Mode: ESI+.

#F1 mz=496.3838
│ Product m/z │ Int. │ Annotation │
│ 57.070 │ 39 │ C4H9+ │
│ 59.050 │ 15 │ C3H7O+ │
│ 69.070 │ 4 │ C5H9+ │
│ 71.086 │ 42 │ C5H11+ │
│ 85.101 │ 28 │ C6H13+ │
│ 87.044 │ 22 │ C4H7O2+ │
│ 89.060 │ 60 │ C4H9O2+ │
│ 99.117 │ 4 │ C7H15+ │
│ 103.039 │ 100 │ C4H7O3+ │
│ 103.075 │ 19 │ C5H11O2+ │
│ 131.070 │ 15 │ C6H11O3+ │
│ 133.086 │ 33 │ C6H13O3+ │
│ 147.065 │ 10 │ C6H11O4+ │
│ 147.102 │ 11 │ C7H15O3+ │
│ 163.097 │ 7 │ C7H15O4+ │
│ 165.112 │ 5 │ C7H17O4+ │
│ 175.096 │ 9 │ C8H15O4+ │
│ 177.112 │ 13 │ C8H17O4+ │
│ 191.091 │ 6 │ C8H15O5+ │
│ 251.148 │ 6 │ C11H23O6+ │
│ 269.160 │ 6 │ C11H25O7+ │
│ 297.154 │ 17 │ C12H25O8+ (loss of C13H29N) │
Which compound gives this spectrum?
Tentatively CCCCCCCCCCCCCOCCOCCOCCOCCOCCOCC(=O)O or a related isomer (C25H50O8, [M+NH4]+). Likely class: Carboxylic acids and derivatives. Retention 436 s.
Possible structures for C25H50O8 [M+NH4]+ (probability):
- CCCCCCCCCCCCCOCCOCCOCCOCCOCCOCC(=O)O: 60%
- other: 40%

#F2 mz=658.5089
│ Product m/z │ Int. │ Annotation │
│ 57.070 │ 25 │ C4H9+ │
│ 71.086 │ 26 │ C5H11+ │
│ 73.065 │ 5 │ C4H9O+ │
│ 85.101 │ 17 │ C6H13+ │
│ 87.044 │ 8 │ C4H7O2+ │
│ 89.060 │ 100 │ C4H9O2+ │
│ 117.091 │ 5 │ C6H13O2+ │
│ 133.086 │ 59 │ C6H13O3+ │
│ 177.112 │ 17 │ C8H17O4+ │
│ 183.210 │ 4 │  │
│ 221.138 │ 3 │  │
Identity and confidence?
Tentatively C13-Alcohol-10-ethoxylate, CCCCCCCCCCCCCOCCOCCOCCOCCOCCOCCOCCOCCOCCOCCO or a related isomer (C33H68O11, [M+NH4]+). Likely class: Organooxygen compounds. Retention 437 s.
Possible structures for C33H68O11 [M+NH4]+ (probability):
- C13-Alcohol-10-ethoxylate, CCCCCCCCCCCCCOCCOCCOCCOCCOCCOCCOCCOCCOCCOCCO: 38%
- CC(C)CCCCCCCCCCOCCOCCOCCOCCOCCOCCOCCOCCOCCOCCO: 4%
- other: 58%

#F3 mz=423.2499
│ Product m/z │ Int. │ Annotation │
│ 134.984 │ 5 │ C3H4O4P+ │
│ 152.995 │ 27 │ C3H6O5P+ │
│ 162.979 │ 29 │ C4H4O5P+ │
│ 180.989 │ 100 │ C4H6O6P+ │
│ 199.000 │ 4 │ C4H8O7P+ │
│ 237.052 │ 9 │ C8H14O6P+ (loss of C12H26O) │
What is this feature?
[M+H]+ of C20H39O7P; best candidate, uncertain: dibutyl 2-dibutoxyphosphorylbutanedioate, CCCCOC(=O)CC(C(=O)OCCCC)P(=O)(OCCCC)OCCCC. Retention 437 s.
Possible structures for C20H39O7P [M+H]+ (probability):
- dibutyl 2-dibutoxyphosphorylbutanedioate, CCCCOC(=O)CC(C(=O)OCCCC)P(=O)(OCCCC)OCCCC: 64%
- other: 36%

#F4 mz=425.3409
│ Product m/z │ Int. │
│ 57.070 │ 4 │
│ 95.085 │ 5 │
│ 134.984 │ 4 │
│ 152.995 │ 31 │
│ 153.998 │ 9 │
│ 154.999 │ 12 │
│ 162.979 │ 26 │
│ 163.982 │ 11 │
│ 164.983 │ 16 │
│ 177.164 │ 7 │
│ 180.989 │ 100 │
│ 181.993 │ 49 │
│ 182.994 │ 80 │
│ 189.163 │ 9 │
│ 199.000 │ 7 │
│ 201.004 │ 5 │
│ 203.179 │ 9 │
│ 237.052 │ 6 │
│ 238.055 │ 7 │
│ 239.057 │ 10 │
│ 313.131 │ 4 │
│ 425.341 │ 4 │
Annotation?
Composition C29H45O2+; not identified further. A better scan would help confirm this. Some main peaks are unassigned, so the spectrum may be mixed. Retention 437 s.

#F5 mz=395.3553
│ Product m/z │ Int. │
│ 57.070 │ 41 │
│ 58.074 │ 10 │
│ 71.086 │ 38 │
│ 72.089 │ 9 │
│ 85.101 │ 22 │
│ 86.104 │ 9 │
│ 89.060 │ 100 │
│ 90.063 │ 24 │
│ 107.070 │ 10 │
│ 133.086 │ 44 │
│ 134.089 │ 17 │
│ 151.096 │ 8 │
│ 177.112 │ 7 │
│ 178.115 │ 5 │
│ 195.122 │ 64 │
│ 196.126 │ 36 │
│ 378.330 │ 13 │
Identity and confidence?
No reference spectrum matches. No formula scored well. Fragments with one fitting formula: 151.096 C6H15O4+, 133.086 C6H13O3+, 107.070 C4H11O3+, 89.060 C4H9O2+, 85.101 C6H13+, 71.086 C5H11+, 57.070 C4H9+. Retention 436 s.

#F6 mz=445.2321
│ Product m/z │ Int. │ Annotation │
│ 123.005 │ 1 │  │
│ 177.029 │ 5 │ C4H11NaO4P+ │
│ 179.068 │ 22 │ C8H12NaO3+ │
│ 202.971 │ 1 │  │
│ 213.029 │ 1 │  │
│ 231.040 │ 3 │ C7H13NaO5P+ │
│ 233.091 │ 1 │ C8H19NaO4P+ │
│ 241.024 │ 1 │  │
│ 259.034 │ 18 │ C8H13NaO6P+ (loss of C12H26O) │
│ 277.044 │ 1 │ C8H15NaO7P+ (loss of C12H24) │
│ 287.102 │ 5 │ C11H21NaO5P+ (loss of C9H18O2) │
│ 289.118 │ 1 │ C11H23NaO5P+ (loss of C9H16O2) │
│ 315.097 │ 20 │ C12H21NaO6P+ (loss of C8H18O) │
│ 333.107 │ 6 │ C12H23NaO7P+ (loss of C8H16) │
│ 343.164 │ 8 │ C15H29NaO5P+ (loss of C5H10O2) │
│ 345.180 │ 2 │ C15H31NaO5P+ (loss of C5H8O2) │
│ 371.159 │ 6 │ C16H29NaO6P+ (loss of C4H10O) │
│ 389.170 │ 20 │ C16H31NaO7P+ (loss of C4H8) │
│ 445.233 │ 100 │ precursor │
What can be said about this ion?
[M+Na]+ of C20H39O7P; best candidate, uncertain: dibutyl 2-dibutoxyphosphorylbutanedioate, CCCCOC(=O)CC(C(=O)OCCCC)P(=O)(OCCCC)OCCCC. Likely class: Organic phosphonic acids and derivatives. Retention 438 s.
Possible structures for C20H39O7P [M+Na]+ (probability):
- dibutyl 2-dibutoxyphosphorylbutanedioate, CCCCOC(=O)CC(C(=O)OCCCC)P(=O)(OCCCC)OCCCC: 54%
- CC(C)COC(=O)CC(C(=O)OCC(C)C)P(=O)(OCC(C)C)OCC(C)C (in silico): 6%
- other: 40%

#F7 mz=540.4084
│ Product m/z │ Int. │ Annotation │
│ 57.070 │ 41 │ C4H9+ │
│ 59.050 │ 11 │ C3H7O+ │
│ 71.086 │ 44 │ C5H11+ │
│ 85.101 │ 32 │ C6H13+ │
│ 87.044 │ 22 │ C4H7O2+ │
│ 89.060 │ 62 │ C4H9O2+ │
│ 99.117 │ 5 │ C7H15+ │
│ 103.039 │ 100 │ C4H7O3+ │
│ 103.075 │ 14 │ C5H11O2+ │
│ 107.070 │ 4 │  │
│ 111.117 │ 4 │  │
│ 117.091 │ 4 │  │
│ 121.086 │ 4 │ C5H13O3+ │
│ 131.070 │ 9 │ C6H11O3+ │
│ 133.086 │ 43 │ C6H13O3+ │
│ 147.065 │ 9 │ C6H11O4+ │
│ 147.101 │ 5 │ C7H15O3+ │
│ 175.097 │ 5 │ C8H15O4+ │
│ 177.112 │ 10 │ C8H17O4+ │
│ 207.122 │ 5 │ C9H19O5+ │
│ 235.117 │ 4 │ C10H19O6+ │
│ 341.179 │ 7 │ C14H29O9+ (loss of C13H29N) │
Which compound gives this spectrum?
Tentatively CCCCCCCCCCCCCOCCOCCOCCOCCOCCOCCOCC(=O)O or a related isomer (C27H54O9, [M+NH4]+). Retention 435 s.
Possible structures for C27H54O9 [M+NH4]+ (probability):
- CCCCCCCCCCCCCOCCOCCOCCOCCOCCOCCOCC(=O)O: 68%
- other: 32%

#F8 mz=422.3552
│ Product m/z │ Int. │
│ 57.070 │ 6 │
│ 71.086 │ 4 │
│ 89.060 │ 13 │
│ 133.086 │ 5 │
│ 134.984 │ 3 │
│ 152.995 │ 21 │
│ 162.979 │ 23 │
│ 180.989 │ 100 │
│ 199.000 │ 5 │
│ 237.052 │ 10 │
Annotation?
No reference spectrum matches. No formula scored well. Fragments with one fitting formula: 133.086 C6H13O3+, 89.060 C4H9O2+, 57.070 C4H9+. Retention 436 s.

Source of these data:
Source given for the study: environmental samples
MS platform: Q Exactive
Method: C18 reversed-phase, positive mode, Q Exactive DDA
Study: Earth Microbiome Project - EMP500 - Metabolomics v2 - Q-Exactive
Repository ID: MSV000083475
